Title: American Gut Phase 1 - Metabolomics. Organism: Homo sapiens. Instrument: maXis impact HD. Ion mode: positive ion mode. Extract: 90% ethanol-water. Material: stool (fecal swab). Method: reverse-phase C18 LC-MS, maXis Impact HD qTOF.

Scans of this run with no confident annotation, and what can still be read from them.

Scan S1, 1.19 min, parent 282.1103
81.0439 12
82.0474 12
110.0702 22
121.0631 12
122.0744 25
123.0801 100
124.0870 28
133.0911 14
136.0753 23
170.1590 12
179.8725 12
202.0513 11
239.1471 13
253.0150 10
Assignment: Fragments with one fitting formula: 110.0702 C5H8N3+, 81.0439 C4H5N2+. Often a marker: 110.0702 (histidine immonium); isomers are possible.

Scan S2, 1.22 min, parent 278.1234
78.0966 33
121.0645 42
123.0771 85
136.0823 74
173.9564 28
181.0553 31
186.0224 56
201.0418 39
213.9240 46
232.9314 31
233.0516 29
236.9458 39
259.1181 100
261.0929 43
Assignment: No annotation.

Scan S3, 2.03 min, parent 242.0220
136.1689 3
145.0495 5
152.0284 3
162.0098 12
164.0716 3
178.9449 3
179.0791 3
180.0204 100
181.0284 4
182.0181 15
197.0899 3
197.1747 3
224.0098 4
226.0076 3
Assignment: Ranked ion formulas (unconfirmed): C10H9ClNO4+ 0.13; C8H8N3O4S+ 0.11.

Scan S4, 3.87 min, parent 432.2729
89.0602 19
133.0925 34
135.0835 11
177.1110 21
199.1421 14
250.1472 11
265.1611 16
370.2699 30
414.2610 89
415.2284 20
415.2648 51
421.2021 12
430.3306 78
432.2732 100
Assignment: Precursor loses H2O to 414.2610. Fragments with one fitting formula: 89.0602 C4H9O2+. Often a marker: 89.0602 (polyethylene glycol unit); isomers are possible.

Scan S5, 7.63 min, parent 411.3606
81.0685 8
123.0842 6
149.0947 100 C10H13O+
150.1000 7
173.1001 9
175.1100 6 C12H15O+
191.1066 22
192.1115 7
309.2774 8
317.0807 7
391.9381 6
395.3241 6
409.3039 6
411.3638 17 C29H47O+ precursor
Assignment: Tentative composition C29H47O+. Another ion of the same compound would help confirm this.

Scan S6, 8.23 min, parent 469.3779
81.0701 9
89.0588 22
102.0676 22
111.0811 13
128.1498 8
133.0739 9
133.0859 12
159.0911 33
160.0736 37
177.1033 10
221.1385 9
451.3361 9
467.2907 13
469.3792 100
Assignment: The ion is C30H49N2O2+. A better scan would help confirm this.

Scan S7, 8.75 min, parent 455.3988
119.0835 4
125.1344 4
144.0807 100 C10H10N+
145.0516 4
145.0855 12
161.1067 18 C10H13N2+
177.0962 4
180.1880 5
240.1628 4
399.3712 4 C27H47N2+ (loss of C3H4O)
434.4135 4
439.3857 6
453.3216 5
455.4044 29
Assignment: [M+H]+ of C30H50N2O; probably tryptamine-C20:0, CCCCCCCCCCCCCCCCCCCC(=O)NCCc1c[nH]c2ccccc12 or a near isomer. A better scan would help confirm this.
Possible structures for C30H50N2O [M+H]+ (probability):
0.72 tryptamine-C20:0, CCCCCCCCCCCCCCCCCCCC(=O)NCCc1c[nH]c2ccccc12
0.06 N-(2-indol-1-ylethyl)icosanamide, CCCCCCCCCCCCCCCCCCCC(=O)NCCn1ccc2ccccc21
0.22 other

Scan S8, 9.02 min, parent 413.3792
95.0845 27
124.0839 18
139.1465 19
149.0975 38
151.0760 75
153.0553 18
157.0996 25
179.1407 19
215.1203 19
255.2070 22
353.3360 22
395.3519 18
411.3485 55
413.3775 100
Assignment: Tentative composition C29H49O+. A better scan would help confirm this. Some main peaks are unassigned, so the spectrum may be mixed.

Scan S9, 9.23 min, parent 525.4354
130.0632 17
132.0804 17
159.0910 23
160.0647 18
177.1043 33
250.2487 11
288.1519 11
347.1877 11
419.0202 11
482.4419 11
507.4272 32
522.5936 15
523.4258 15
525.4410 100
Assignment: Fragments with one fitting formula: 159.0910 C10H11N2+, 132.0804 C9H10N+. Often a marker: 159.0910 (tryptophan immonium); isomers are possible.

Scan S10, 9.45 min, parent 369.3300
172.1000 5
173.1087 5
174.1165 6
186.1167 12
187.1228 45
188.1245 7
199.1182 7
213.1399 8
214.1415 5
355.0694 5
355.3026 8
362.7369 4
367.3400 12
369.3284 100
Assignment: No confident match or formula.

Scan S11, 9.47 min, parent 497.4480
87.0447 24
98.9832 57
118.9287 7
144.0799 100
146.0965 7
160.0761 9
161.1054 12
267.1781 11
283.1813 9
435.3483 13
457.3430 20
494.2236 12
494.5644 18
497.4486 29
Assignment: [M+H]+ of C33H56N2O; probably Tricosanoic acid tryptamide, CCCCCCCCCCCCCCCCCCCCCCC(=O)NCCc1c[nH]c2ccccc12 or a near isomer. Some main peaks are unassigned, so the spectrum may be mixed.

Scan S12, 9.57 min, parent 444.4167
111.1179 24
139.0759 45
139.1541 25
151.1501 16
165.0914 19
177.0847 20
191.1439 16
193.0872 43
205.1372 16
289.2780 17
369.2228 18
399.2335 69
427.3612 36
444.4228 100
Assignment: Fragments with one fitting formula: 165.0914 C10H13O2+.

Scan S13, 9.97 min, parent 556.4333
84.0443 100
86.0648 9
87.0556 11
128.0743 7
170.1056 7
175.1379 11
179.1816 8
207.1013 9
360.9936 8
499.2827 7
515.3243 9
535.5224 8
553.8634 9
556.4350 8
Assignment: Fragments with one fitting formula: 87.0556 C3H7N2O+, 84.0443 C4H6NO+. Often a marker: 84.0443 (glutamate or glutamine fragment); isomers are possible.

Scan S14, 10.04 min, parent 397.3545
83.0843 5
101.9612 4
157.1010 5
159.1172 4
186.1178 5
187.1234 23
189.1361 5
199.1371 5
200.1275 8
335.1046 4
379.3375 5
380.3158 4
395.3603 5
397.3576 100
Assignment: Fragments with one fitting formula: 159.1172 C12H15+, 157.1010 C12H13+, 83.0843 C6H11+.
